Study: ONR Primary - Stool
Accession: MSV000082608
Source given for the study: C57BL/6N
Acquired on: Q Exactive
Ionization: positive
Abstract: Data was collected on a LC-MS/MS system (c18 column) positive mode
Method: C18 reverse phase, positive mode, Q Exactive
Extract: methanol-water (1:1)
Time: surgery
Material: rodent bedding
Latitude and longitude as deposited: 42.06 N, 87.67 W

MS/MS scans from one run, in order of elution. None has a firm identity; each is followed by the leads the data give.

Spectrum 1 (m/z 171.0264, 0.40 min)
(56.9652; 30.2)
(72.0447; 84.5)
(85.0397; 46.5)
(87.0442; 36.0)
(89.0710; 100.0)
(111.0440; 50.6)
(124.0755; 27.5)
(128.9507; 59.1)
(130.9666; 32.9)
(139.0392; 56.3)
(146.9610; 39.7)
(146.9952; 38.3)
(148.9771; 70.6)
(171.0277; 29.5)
Small ions: 87.0442 C4H7O2+.

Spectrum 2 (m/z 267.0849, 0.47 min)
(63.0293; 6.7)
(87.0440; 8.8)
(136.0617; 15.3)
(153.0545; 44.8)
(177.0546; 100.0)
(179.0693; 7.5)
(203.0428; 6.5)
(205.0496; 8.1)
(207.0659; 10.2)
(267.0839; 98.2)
Small ions: 153.0545 C8H9O3+, 136.0617 C5H6N5+, 87.0440 C4H7O2+. Often a marker: 136.0617 (protonated adenine); isomers are possible.

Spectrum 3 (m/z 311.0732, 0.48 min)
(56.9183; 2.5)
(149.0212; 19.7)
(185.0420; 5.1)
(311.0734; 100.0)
Ion C12H16NaO8+, likely [M+Na]+ of C12H16O8; structure open.
Possible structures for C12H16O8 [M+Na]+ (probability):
40% Cc1occc(=O)c1OC1OC(CO)C(O)C(O)C1O
17% Glucosylisomaltol, CC(=O)c1occc1OC1OC(CO)C(O)C(O)C1O
5% CC(=O)c1cc(OC2OC(CO)C(O)C(O)C2O)co1
4% 4-(beta-d-glucopyranosyloxy)-6-methyl-2h-pyran-2-one, Cc1cc(OC2OC(CO)C(O)C(O)C2O)cc(=O)o1
34% none of these
Peak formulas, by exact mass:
149.0212: C6H6NaO3+
185.0420: C6H10NaO5+
311.0734: precursor

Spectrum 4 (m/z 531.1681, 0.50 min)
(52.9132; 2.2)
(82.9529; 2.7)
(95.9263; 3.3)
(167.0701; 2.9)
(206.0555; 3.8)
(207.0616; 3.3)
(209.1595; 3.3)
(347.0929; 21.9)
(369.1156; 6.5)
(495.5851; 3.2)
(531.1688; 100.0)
Mass differences fit C6H10O5 to 369.1156, C12H20O10 to 207.0616.

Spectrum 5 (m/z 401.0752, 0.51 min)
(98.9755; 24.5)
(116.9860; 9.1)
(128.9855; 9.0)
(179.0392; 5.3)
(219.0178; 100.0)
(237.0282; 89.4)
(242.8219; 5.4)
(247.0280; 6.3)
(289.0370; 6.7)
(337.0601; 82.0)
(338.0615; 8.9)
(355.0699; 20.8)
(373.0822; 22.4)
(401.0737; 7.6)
Mass differences fit CH2O2 to 355.0699, CH2O2 + H2O to 337.0601.

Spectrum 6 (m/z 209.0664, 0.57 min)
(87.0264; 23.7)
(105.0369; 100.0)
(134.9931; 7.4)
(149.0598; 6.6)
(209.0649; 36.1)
Best ion formula, uncertain: C8H17O2S2+.
Peak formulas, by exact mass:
87.0264: C4H7S+
105.0369: C4H9OS+
134.9931: C4H7OS2+ (C4H10O lost)
209.0649: precursor

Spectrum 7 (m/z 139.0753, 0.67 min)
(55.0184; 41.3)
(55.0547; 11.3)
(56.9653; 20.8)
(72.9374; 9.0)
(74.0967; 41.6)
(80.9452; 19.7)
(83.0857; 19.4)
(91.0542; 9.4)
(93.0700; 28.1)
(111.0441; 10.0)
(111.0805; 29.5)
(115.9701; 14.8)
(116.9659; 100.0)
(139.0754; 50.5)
The ion is C8H11O2+. Some main peaks are unassigned, so the spectrum may be mixed.

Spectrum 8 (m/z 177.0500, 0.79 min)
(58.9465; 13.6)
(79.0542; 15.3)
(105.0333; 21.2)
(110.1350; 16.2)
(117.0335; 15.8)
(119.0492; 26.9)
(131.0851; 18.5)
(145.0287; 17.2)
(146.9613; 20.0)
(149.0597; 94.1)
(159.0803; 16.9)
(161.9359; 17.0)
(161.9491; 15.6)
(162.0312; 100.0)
Unassigned.

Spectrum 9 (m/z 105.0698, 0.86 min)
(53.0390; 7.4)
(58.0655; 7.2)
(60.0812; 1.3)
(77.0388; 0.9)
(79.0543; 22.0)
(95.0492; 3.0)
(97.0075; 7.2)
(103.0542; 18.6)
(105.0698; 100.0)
The ion is C8H9+.

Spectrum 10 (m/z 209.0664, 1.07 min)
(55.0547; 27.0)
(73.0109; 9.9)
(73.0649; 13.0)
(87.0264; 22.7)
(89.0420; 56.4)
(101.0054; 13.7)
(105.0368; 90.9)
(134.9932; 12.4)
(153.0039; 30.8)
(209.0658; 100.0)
Possibly a dimer of the ion at 105.0368. Mass differences fit C4H8 to 153.0039. Candidate ion formulas, none certain: C8H17O2S2+ (score 0.82, explains 89%). The first would be C8H16O2S2 as [M+H]+. If C8H17O2S2+: fragment formulas: 153.0039 C4H9O2S2+, 134.9932 C4H7OS2+, 105.0368 C4H9OS+, 101.0054 C4H5OS+, 89.0420 C4H9S+, 87.0264 C4H7S+, 73.0649 C4H9O+, 73.0109 C3H5S+, 55.0547 C4H7+.

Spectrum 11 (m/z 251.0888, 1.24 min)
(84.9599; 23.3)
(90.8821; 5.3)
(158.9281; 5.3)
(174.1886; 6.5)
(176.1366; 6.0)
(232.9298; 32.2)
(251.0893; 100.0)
Best ion formula, uncertain: C11H16NaO5+. This ion alone may not settle the call.

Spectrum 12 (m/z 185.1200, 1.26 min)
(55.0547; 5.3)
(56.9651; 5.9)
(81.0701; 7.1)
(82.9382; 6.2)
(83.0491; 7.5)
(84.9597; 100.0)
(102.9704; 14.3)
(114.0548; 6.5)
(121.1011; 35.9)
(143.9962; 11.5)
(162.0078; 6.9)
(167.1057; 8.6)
Unassigned.

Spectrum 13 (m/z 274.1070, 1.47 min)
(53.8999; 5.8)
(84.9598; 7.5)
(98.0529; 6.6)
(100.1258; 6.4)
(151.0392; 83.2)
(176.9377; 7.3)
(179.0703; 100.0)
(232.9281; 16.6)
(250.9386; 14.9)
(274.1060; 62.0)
Best ion formula, uncertain: C15H16NO4+. This ion alone may not settle the call.
Peak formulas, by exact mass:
151.0392: C8H7O3+
179.0703: C10H11O3+ (C5H5NO lost)
274.1060: precursor

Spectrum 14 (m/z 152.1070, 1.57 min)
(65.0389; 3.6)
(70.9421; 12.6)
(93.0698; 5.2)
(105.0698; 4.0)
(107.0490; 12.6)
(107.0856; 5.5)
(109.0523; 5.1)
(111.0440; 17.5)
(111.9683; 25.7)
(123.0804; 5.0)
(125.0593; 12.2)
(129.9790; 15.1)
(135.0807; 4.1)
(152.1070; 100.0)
Ion C9H14NO+, likely [M+H]+ of C9H13NO; structure open.

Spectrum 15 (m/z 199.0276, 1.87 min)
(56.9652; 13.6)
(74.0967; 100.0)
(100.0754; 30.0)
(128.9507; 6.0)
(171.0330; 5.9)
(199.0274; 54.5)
No confident match or formula.
